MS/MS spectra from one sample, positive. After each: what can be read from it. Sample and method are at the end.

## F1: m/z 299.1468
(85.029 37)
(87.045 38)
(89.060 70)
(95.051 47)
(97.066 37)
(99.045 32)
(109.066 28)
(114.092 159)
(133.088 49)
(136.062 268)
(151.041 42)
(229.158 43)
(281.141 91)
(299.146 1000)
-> Best ion formula, uncertain: C13H24NaO6+. A better scan would help confirm this. It comes off at 1.2 min.

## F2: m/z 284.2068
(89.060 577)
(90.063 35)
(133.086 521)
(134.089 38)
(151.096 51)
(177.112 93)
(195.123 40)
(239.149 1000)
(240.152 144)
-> [M+NH4]+ of C12H26O6; best candidate, uncertain: 3,6,9,12,15-Pentaoxaheptadecan-1-ol, CCOCCOCCOCCOCCOCCO. Likely class: Organooxygen compounds. It comes off at 1.2 min.
Fragment ions: 89.060: C4H9O2+; 133.086: C6H13O3+; 151.096: C6H15O4+; 239.149: C10H23O6+ loss of C2H7N
Candidates for C12H26O6 [M+NH4]+, with the chance of each: 3,6,9,12,15-Pentaoxaheptadecan-1-ol, CCOCCOCCOCCOCCOCCO (0.55); other (0.45)

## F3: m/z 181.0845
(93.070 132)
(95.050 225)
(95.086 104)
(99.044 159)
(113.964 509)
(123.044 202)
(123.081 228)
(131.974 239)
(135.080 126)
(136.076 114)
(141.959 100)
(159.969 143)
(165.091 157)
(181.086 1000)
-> By mass alone: 123.044 C7H7O2+, 99.044 C5H7O2+, 95.086 C7H11+, 95.050 C6H7O+, 93.070 C7H9+. No formula scored well. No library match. It comes off at 1.2 min.

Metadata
Listed for the study as a whole: Homo sapiens, environmental samples
MS platform: Orbitrap (Q-Exactive)
Preparation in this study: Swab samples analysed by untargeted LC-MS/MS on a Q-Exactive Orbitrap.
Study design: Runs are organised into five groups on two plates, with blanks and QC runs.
Material: swab
